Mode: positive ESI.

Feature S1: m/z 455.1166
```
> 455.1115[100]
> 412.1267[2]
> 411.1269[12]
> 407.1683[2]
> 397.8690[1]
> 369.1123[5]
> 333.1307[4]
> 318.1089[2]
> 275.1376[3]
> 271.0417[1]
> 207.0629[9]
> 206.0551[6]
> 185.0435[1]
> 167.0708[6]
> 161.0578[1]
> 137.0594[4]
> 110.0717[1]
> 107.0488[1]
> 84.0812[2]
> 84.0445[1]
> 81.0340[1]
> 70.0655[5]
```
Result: By mass alone: 110.0717 C5H8N3+, 84.0812 C5H10N+, 84.0445 C4H6NO+, 81.0340 C5H5O+, 70.0655 C4H8N+. Often a marker: 84.0812 (lysine or pipecolate immonium), 70.0655 (proline immonium); isomers are possible. Formula: undetermined. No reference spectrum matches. Retention time: 346 s.

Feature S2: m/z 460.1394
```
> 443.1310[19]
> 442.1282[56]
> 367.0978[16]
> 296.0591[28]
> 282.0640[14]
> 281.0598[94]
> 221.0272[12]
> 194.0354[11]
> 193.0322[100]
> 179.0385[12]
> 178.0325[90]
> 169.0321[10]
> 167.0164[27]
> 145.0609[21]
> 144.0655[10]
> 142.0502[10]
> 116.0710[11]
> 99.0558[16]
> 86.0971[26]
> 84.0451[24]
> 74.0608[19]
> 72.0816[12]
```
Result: By mass alone: 145.0609 C5H9N2O3+, 142.0502 C6H8NO3+, 116.0710 C5H10NO2+, 99.0558 C4H7N2O+, 86.0971 C5H12N+, 84.0451 C4H6NO+, 74.0608 C3H8NO+, 72.0816 C4H10N+. Often a marker: 86.0971 (leucine or isoleucine immonium), 84.0451 (glutamate or glutamine fragment); isomers are possible. Ranked ion formulas (unconfirmed): C18H26N3O9S+ (score 0.30, explains 88%). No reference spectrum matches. Retention time: 346 s.

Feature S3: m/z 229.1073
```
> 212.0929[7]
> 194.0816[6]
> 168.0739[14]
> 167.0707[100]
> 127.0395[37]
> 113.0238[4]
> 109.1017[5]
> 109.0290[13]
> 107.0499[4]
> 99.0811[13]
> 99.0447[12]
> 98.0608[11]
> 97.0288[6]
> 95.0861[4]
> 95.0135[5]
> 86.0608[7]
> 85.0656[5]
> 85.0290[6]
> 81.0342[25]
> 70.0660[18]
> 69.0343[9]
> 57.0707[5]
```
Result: By mass alone: 127.0395 C6H7O3+, 109.1017 C8H13+, 109.0290 C6H5O2+, 99.0811 C6H11O+, 99.0447 C5H7O2+, 98.0608 C5H8NO+, 97.0288 C5H5O2+, 86.0608 C4H8NO+, 85.0290 C4H5O2+, 81.0342 C5H5O+, 69.0343 C4H5O+. Formula: undetermined. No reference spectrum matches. Retention time: 346 s.

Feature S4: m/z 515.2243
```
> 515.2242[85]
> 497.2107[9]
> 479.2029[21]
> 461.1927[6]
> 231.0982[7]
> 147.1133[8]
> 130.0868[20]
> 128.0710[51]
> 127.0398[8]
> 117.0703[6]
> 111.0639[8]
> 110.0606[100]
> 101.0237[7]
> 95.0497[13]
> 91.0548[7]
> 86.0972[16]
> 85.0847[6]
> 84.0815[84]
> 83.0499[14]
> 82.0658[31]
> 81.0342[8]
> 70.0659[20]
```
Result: Ranked ion formulas (unconfirmed): C23H35N2O11+ (score 0.80, explains 90%). If C23H35N2O11+: fragments: 479.2029 C23H31N2O9+, 461.1927 C23H29N2O8+, 231.0982 C9H15N2O5+, 147.1133 C6H15N2O2+, 130.0868 C6H12NO2+, 128.0710 C6H10NO2+, 127.0398 C6H7O3+, 117.0703 C9H9+, 110.0606 C6H8NO+, 101.0237 C4H5O3+, 95.0497 C6H7O+, 91.0548 C7H7+, 86.0972 C5H12N+, 84.0815 C5H10N+, 83.0499 C5H7O+, 82.0658 C5H8N+, 81.0342 C5H5O+, 70.0659 C4H8N+. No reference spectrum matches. Retention time: 347 s.

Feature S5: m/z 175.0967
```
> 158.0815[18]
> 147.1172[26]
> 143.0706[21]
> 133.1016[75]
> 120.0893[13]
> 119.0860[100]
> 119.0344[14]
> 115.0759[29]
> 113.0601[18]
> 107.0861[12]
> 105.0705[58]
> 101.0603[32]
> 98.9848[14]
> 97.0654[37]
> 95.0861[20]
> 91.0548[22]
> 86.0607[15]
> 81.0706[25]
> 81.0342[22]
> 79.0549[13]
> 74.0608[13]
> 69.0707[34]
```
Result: C8H15O4+; most likely C8H14O4 as [M+H]+. No structure assigned. Retention time: 347 s.

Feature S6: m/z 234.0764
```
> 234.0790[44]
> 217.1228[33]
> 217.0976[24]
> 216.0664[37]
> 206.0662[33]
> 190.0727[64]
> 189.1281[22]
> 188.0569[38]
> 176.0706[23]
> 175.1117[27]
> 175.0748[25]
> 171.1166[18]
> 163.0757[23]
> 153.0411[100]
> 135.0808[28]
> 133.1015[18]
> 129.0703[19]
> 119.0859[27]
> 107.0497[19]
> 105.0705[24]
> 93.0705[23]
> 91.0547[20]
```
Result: The ion is C12H12NO4+. Another ion of the same compound would help confirm this. Retention time: 347 s.

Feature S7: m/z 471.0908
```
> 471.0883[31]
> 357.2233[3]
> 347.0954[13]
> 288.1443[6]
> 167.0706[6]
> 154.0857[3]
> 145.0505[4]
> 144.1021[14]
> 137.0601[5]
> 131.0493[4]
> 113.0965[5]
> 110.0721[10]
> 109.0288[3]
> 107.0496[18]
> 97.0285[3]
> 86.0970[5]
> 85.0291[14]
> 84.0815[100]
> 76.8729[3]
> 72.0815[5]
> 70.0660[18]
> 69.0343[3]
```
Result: By mass alone: 144.1021 C7H14NO2+, 110.0721 C5H8N3+, 107.0496 C7H7O+, 86.0970 C5H12N+, 85.0291 C4H5O2+, 84.0815 C5H10N+, 72.0815 C4H10N+. Often a marker: 84.0815 (lysine or pipecolate immonium); isomers are possible. Formula: undetermined. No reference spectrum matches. Retention time: 347 s.

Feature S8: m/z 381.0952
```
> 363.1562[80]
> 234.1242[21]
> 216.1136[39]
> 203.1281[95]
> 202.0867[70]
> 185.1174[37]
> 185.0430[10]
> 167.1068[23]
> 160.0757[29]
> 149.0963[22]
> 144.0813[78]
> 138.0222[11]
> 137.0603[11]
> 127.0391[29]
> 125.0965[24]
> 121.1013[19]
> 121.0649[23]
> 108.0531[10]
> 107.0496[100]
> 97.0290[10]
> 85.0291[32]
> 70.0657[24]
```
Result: By mass alone: 149.0963 C10H13O+, 144.0813 C10H10N+, 137.0603 C8H9O2+, 127.0391 C6H7O3+, 125.0965 C8H13O+, 121.1013 C9H13+, 121.0649 C8H9O+, 107.0496 C7H7O+, 97.0290 C5H5O2+, 85.0291 C4H5O2+, 70.0657 C4H8N+. Often a marker: 70.0657 (proline immonium); isomers are possible. Formula: undetermined. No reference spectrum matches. Retention time: 348 s.

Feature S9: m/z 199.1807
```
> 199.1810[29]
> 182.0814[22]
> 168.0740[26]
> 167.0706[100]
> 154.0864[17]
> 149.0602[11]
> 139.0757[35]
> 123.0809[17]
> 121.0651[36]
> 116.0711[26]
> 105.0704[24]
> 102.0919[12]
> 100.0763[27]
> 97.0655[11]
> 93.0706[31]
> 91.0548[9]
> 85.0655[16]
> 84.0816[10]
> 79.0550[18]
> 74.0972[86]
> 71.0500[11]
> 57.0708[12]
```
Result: The ion is C11H23N2O+. This scan alone may not settle the call. Retention time: 348 s.

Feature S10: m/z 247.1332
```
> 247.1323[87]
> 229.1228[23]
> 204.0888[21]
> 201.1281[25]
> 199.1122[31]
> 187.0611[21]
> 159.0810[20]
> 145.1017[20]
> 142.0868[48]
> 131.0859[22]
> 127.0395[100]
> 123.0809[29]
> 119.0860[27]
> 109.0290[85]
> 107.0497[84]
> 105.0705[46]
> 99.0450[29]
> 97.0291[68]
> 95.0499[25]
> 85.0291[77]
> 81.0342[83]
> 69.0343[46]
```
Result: Neutral losses: H2O to 229.1228, CH2O2 to 201.1281. By mass alone: 145.1017 C11H13+, 131.0859 C10H11+, 127.0395 C6H7O3+, 123.0809 C8H11O+, 119.0860 C9H11+, 109.0290 C6H5O2+, 107.0497 C7H7O+, 105.0705 C8H9+, 99.0450 C5H7O2+, 97.0291 C5H5O2+, 95.0499 C6H7O+, 85.0291 C4H5O2+, 81.0342 C5H5O+, 69.0343 C4H5O+. Formula: undetermined. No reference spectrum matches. Retention time: 349 s.

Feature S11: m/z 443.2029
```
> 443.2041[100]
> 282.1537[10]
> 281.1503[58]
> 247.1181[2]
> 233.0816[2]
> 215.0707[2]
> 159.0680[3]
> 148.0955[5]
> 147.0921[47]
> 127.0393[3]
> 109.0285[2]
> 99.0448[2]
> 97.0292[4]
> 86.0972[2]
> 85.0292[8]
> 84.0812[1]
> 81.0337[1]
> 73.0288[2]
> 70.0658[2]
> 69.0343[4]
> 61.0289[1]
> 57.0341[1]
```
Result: Ion formula probably C20H31N2O9+. Retention time: 350 s.
Peaks:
  69.0343 = C4H5O+
  85.0292 = C4H5O2+
  97.0292 = C5H5O2+
  99.0448 = C5H7O2+
  127.0393 = C6H7O3+
  147.0921 = C9H11N2+
  247.1181 = C11H19O6+ (C9H12N2O3 lost)
  281.1503 = C14H21N2O4+ (C6H10O5 lost)
  443.2041 = C20H31N2O9+ (precursor)

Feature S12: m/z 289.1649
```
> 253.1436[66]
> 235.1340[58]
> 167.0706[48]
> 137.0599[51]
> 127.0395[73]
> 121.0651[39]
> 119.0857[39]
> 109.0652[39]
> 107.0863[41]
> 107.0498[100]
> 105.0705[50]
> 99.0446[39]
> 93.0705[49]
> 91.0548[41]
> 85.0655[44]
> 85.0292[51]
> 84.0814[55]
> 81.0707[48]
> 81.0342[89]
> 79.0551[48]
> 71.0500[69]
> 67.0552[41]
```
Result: Neutral losses: 2 H2O to 253.1436, 3 H2O to 235.1340. By mass alone: 127.0395 C6H7O3+, 109.0652 C7H9O+, 107.0863 C8H11+, 99.0446 C5H7O2+, 93.0705 C7H9+, 85.0655 C5H9O+, 85.0292 C4H5O2+, 84.0814 C5H10N+, 81.0707 C6H9+, 81.0342 C5H5O+. Often a marker: 84.0814 (lysine or pipecolate immonium); isomers are possible. Formula: undetermined. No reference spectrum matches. Retention time: 350 s.

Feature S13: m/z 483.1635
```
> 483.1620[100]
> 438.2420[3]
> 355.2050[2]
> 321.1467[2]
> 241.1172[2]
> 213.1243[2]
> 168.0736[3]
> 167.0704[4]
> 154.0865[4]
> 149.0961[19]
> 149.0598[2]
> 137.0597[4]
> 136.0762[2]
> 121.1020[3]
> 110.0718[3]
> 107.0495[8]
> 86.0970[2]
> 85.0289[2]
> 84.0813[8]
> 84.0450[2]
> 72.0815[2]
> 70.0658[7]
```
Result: By mass alone: 154.0865 C8H12NO2+, 136.0762 C8H10NO+, 121.1020 C9H13+, 110.0718 C5H8N3+, 107.0495 C7H7O+, 86.0970 C5H12N+, 85.0289 C4H5O2+, 84.0813 C5H10N+, 84.0450 C4H6NO+, 72.0815 C4H10N+, 70.0658 C4H8N+. Often a marker: 110.0718 (histidine immonium), 84.0813 (lysine or pipecolate immonium), 70.0658 (proline immonium); isomers are possible. Formula: undetermined. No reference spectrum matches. Retention time: 350 s.

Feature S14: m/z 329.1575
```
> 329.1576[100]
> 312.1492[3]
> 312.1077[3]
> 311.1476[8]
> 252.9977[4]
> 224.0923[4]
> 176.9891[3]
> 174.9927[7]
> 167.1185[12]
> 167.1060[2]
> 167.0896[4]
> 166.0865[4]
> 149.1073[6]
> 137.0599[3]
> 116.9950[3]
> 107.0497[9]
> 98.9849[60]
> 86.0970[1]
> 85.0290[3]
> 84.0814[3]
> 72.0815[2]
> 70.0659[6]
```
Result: Neutral losses: H2O to 311.1476. By mass alone: 167.1185 C9H15N2O+, 107.0497 C7H7O+, 85.0290 C4H5O2+, 70.0659 C4H8N+. Formula: undetermined. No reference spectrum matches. Retention time: 350 s.

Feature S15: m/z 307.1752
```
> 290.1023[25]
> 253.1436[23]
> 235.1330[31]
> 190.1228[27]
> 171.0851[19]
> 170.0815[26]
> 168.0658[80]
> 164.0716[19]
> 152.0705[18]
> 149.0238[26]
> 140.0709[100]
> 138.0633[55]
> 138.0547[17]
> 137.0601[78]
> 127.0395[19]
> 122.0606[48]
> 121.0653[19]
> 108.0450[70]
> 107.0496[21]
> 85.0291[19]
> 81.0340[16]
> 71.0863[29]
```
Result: Neutral losses: 3 H2O to 253.1436. By mass alone: 170.0815 C8H12NO3+, 168.0658 C8H10NO3+, 140.0709 C7H10NO2+, 122.0606 C7H8NO+, 108.0450 C6H6NO+, 107.0496 C7H7O+, 85.0291 C4H5O2+, 81.0340 C5H5O+, 71.0863 C5H11+. Formula: undetermined. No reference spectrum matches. Retention time: 350 s.

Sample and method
Species: Cyrtopodium glutiniferum
Mass spectrometer: Q Exactive Plus
Preparation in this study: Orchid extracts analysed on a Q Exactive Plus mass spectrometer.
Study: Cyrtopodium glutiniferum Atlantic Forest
